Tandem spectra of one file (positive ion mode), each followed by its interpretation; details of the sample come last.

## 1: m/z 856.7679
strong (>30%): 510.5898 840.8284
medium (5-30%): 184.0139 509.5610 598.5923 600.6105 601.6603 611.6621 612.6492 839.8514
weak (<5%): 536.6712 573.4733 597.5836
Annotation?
Ion formula probably C55H102NO5+. A better scan would help confirm this. Some main peaks are unassigned, so the spectrum may be mixed. Retention time: 4261 s.

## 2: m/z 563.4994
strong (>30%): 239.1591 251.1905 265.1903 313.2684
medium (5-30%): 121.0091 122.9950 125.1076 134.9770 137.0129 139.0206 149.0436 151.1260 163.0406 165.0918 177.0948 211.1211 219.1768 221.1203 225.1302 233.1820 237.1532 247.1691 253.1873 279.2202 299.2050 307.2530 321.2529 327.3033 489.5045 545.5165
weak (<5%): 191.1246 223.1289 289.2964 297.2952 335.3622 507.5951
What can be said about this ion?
Composition C36H67O4+; not identified further. A better scan would help confirm this. Retention time: 4258 s.

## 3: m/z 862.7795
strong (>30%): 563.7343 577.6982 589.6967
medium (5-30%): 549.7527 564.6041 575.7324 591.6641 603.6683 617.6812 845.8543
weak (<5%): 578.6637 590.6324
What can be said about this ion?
Composition C54H104NO6+; not identified further. A better scan would help confirm this. Retention time: 4250 s.

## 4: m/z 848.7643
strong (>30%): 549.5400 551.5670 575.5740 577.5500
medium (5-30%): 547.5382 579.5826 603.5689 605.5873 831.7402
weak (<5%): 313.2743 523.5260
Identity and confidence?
Ion formula probably C53H102NO6+. A better scan would help confirm this. Retention time: 4257 s.

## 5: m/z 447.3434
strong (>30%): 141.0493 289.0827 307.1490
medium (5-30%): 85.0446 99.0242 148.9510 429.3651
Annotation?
Ion formula probably C28H47O4+. A better scan would help confirm this. Some main peaks are unassigned, so the spectrum may be mixed. Retention time: 4263 s.

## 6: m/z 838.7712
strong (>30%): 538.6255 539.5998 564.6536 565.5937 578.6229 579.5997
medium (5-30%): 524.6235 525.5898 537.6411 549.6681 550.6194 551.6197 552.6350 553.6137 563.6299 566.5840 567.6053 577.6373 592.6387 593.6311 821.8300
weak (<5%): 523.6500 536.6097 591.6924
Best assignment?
Ion formula probably C52H102NO6+. What was isolated is the M+2 isotope of that ion. Retention time: 4252 s.

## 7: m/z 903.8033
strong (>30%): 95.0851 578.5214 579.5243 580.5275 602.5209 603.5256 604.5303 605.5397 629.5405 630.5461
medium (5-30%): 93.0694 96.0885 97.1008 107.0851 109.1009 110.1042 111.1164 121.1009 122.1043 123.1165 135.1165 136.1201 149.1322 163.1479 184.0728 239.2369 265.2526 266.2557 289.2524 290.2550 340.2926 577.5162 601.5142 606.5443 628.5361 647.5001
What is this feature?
Ion formula probably C56H107N2O6+. Another ion of the same compound would help confirm this. Retention time: 4254 s.
Peak assignments: 93.0694 = C7H9+; 95.0851 = C7H11+; 97.1008 = C7H13+; 107.0851 = C8H11+; 109.1009 = C8H13+; 111.1164 = C8H15+; 121.1009 = C9H13+; 123.1165 = C9H15+; 135.1165 = C10H15+; 149.1322 = C11H17+; 163.1479 = C12H19+; 184.0728 = C9H12O4+•; 239.2369 = C16H31O+; 265.2526 = C18H33O+; 289.2524 = C20H33O+; 577.5162 = C37H69O4+; 580.5275 = C36H70NO4+; 601.5142 = C34H69N2O6+; 604.5303 = C38H70NO4+; 606.5443 = C38H72NO4+; 630.5461 = C40H72NO4+

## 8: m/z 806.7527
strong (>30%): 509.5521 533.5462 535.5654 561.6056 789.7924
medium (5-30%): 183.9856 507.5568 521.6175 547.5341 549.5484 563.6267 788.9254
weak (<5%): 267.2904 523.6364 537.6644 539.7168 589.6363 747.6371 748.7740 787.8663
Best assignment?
Ion formula probably C51H100NO5+. A better scan would help confirm this. Retention time: 4269 s.

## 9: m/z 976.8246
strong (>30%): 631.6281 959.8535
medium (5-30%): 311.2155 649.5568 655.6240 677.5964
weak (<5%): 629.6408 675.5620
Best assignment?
Ion formula probably C63H110NO6+. A better scan would help confirm this. Retention time: 4262 s.

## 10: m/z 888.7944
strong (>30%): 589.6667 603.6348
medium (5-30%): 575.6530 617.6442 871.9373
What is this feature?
Ion formula probably C56H106NO6+. A better scan would help confirm this. Retention time: 4256 s.

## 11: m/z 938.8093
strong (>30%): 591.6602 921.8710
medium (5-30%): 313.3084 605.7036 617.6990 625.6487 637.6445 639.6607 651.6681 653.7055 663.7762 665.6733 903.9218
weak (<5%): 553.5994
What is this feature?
Ion formula probably C60H108NO6+. A better scan would help confirm this. Retention time: 4259 s.

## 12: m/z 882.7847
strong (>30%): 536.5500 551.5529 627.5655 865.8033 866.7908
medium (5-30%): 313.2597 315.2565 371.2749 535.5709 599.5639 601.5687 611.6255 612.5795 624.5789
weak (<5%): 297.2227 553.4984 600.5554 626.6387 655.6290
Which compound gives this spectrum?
Ion formula probably C57H104NO5+. Retention time: 4264 s.

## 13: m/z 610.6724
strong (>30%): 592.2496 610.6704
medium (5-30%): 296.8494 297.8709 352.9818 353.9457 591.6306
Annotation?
Likely inorganic or metal-containing ion. Retention time: 4257 s.

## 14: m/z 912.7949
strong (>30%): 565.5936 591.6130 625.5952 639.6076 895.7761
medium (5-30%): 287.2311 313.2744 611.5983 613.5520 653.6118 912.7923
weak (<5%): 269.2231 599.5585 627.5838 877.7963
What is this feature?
Ion formula probably C58H106NO6+. Retention time: 4254 s.

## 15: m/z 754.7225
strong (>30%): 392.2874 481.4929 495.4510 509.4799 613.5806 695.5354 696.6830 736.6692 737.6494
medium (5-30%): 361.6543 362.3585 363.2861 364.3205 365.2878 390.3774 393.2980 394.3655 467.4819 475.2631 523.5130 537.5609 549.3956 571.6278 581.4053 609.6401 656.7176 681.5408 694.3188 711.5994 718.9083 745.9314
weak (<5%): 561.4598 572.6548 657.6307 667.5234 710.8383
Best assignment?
Ion formula probably C47H96NO5+. A better scan would help confirm this. Retention time: 4268 s.

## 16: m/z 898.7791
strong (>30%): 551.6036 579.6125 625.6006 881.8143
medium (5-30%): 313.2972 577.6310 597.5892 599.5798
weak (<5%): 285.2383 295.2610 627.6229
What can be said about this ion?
Ion formula probably C57H104NO6+. Retention time: 4248 s.

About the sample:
Organism or sample type: Homo sapiens
Acquired on: LTQ Orbitrap Velos
Sample: time: 0 hours; method: lipidomics, positive mode; treatment: MERS-CoV delta16 mutant infection; material: Calu-3 2B4 cells
Data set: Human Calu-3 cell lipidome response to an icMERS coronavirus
